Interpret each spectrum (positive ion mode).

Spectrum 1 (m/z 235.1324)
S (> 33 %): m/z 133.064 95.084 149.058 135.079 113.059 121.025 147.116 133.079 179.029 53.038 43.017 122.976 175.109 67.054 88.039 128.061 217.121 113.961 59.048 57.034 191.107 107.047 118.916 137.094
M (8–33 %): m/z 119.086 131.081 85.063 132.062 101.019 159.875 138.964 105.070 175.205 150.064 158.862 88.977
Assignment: Ion C14H19O3+, likely [M+H]+ of C14H18O3; structure open. It comes off at 8.6 min.

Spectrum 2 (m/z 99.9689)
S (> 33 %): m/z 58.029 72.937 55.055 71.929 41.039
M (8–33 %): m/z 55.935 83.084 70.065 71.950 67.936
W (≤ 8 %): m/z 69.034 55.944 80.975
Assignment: No confident formula. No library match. It comes off at 10.7 min.

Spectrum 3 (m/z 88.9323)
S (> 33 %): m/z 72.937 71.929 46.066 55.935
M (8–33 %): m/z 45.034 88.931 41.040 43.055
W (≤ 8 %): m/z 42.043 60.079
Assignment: Likely iron adduct ion: FeHO2+. (p = 0.97). It comes off at 10.7 min.

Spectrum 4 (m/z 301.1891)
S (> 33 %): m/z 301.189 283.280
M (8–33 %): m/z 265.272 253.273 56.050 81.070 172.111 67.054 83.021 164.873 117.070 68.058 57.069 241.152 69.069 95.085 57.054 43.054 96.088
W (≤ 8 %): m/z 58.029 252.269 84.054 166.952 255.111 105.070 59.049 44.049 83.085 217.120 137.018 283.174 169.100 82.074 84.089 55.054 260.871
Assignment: Ion formula probably C16H26N2NaO2+. Another ion of the same compound would help confirm this. It comes off at 10.2 min.

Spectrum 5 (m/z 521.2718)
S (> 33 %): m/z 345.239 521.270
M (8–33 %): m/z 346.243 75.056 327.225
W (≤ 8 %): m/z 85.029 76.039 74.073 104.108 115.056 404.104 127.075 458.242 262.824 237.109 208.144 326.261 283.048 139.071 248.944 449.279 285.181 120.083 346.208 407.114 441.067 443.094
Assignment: Ion formula probably C26H42NaO9+. (p = 0.83). It comes off at 9.6 min.
Peaks:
127.075 C7H11O2+
139.071 C6H12NaO2+
327.225 C20H32NaO2+
345.239 C20H34NaO3+
521.270 C26H42NaO9+ precursor

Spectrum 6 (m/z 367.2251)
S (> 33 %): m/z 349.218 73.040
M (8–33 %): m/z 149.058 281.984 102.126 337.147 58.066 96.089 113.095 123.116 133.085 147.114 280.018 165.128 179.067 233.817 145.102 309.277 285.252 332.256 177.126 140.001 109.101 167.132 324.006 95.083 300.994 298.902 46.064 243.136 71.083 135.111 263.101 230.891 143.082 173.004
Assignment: Fragments with one fitting formula: 123.116 C9H15+, 109.101 C8H13+, 102.126 C6H16N+, 73.040 C2H5N2O+, 58.066 C3H8N+, 46.064 C2H8N+. No confident formula. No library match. It comes off at 10.8 min.

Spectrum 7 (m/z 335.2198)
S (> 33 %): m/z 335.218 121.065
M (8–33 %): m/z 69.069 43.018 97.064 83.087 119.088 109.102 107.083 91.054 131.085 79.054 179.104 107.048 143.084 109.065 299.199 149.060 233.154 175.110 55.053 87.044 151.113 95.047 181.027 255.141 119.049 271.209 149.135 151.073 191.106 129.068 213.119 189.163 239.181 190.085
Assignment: Ion formula probably C20H31O4+. (p = 0.87). It comes off at 9.6 min.
Peaks:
43.018 C2H3O+
55.053 C4H7+
69.069 C5H9+
79.054 C6H7+
87.044 C4H7O2+
91.054 C7H7+
97.064 C6H9O+
107.048 C7H7O+
109.065 C7H9O+
119.049 C8H7O+
129.068 C10H9+
131.085 C10H11+
143.084 C11H11+
149.060 C9H9O2+
151.073 C9H11O2+
175.110 C12H15O+
189.163 C14H21+
191.106 C12H15O2+
233.154 C15H21O2+
299.199 C20H27O2+ (loss of 2 H2O)
335.218 C20H31O4+ precursor

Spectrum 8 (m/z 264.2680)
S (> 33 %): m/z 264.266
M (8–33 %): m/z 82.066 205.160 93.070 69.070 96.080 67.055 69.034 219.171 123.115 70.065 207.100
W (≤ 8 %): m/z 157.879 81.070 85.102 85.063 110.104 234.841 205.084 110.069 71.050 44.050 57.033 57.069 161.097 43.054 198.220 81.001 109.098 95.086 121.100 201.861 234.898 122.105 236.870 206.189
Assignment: Ion formula probably C18H34N+. It comes off at 10.9 min.

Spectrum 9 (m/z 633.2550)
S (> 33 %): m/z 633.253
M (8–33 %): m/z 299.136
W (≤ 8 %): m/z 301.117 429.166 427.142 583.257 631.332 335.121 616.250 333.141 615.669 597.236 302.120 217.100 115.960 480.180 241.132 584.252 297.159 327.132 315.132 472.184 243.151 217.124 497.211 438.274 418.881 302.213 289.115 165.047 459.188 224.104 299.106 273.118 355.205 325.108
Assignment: Ion formula probably C33H37N4O9+. This spectrum alone may not be enough to confirm it. (p = 0.63). It comes off at 9.5 min.
Peaks:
217.100 C17H13+
241.132 C15H17N2O+
289.115 C15H17N2O4+
297.159 C18H21N2O2+
299.136 C17H19N2O3+
301.117 C16H17N2O4+
315.132 C17H19N2O4+
327.132 C18H19N2O4+
333.141 C17H21N2O5+
335.121 C16H19N2O6+
427.142 C17H23N4O9+
438.274 C31H36NO+
472.184 C27H26N3O5+
480.180 C30H26NO5+
497.211 C28H33O8+
616.250 C33H36N4O8+•
633.253 C33H37N4O9+ precursor

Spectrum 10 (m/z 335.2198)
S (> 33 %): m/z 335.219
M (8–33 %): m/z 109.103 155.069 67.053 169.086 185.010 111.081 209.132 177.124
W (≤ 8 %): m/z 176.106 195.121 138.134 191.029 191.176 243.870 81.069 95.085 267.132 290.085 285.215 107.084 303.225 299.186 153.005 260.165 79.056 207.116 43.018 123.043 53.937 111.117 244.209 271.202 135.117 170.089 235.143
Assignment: Ion formula probably C18H32NaO4+. Another ion of the same compound would help confirm this. It comes off at 10.8 min.

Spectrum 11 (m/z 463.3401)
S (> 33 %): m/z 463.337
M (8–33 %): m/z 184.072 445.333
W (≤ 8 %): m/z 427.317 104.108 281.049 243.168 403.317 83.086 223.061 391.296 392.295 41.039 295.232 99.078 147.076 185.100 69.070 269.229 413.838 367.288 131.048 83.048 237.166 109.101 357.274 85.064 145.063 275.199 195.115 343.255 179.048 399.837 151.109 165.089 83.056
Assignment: Losses from the precursor: 2 H2O to 427.317, C2H4O2 to 403.317. Fragments with one fitting formula: 109.101 C8H13+, 83.086 C6H11+, 69.070 C5H9+, 41.039 C3H5+. No confident formula. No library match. It comes off at 11.1 min.

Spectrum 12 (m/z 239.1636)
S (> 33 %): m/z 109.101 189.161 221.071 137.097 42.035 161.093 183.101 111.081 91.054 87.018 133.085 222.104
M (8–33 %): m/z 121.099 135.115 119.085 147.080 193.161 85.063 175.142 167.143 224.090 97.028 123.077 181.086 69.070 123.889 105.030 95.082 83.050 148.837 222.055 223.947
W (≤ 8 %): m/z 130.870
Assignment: Ion formula probably C14H23O3+. It comes off at 9.0 min.

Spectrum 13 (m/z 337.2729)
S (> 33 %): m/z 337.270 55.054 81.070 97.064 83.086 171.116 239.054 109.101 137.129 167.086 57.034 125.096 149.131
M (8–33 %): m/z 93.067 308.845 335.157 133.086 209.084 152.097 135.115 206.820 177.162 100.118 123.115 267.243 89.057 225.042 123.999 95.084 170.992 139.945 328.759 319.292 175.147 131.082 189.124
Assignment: Ion formula probably C21H37O3+. (p = 0.87). It comes off at 11.2 min.
Peaks:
55.054 C4H7+
81.070 C6H9+
83.086 C6H11+
95.084 C7H11+
97.064 C6H9O+
109.101 C8H13+
123.115 C9H15+
125.096 C8H13O+
135.115 C10H15+
149.131 C11H17+
171.116 C13H15+
175.147 C13H19+
177.162 C13H21+
337.270 C21H37O3+ precursor

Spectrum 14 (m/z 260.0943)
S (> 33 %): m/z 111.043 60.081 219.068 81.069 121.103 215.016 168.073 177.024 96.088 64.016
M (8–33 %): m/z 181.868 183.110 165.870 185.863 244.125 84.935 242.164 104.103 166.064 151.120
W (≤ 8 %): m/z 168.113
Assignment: Fragments with one fitting formula: 81.069 C6H9+, 60.081 C3H10N+. Tentative formulas, best first: C11H18NO4S+ (43% of fragment height). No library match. It comes off at 9.9 min.

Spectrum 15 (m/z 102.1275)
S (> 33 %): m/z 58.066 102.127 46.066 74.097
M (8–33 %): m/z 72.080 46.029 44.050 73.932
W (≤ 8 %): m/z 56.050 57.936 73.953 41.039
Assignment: Tentatively Triethylamine, CCN(CC)CC or a related isomer (C6H15N, [M+H]+). Likely class: Organonitrogen compounds. (p = 0.50). It comes off at 10.7 min.
Peaks:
41.039 C3H5+ (loss of C3H11N)
44.050 C2H6N+ (loss of C4H10)
46.066 C2H8N+ (loss of C4H8)
58.066 C3H8N+ (loss of C3H8)
72.080 C4H10N+ (loss of C2H6)
74.097 C4H12N+ (loss of C2H4)
102.127 C6H16N+ precursor
Chance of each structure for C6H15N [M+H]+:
Triethylamine, CCN(CC)CC, p=0.47
not listed, p=0.53

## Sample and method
Sample origin: Homo sapiens
Acquired on: 6545 Q-TOF LC/MS
This injection: method: reversed-phase LC; dose: 5 uL injection
Dataset: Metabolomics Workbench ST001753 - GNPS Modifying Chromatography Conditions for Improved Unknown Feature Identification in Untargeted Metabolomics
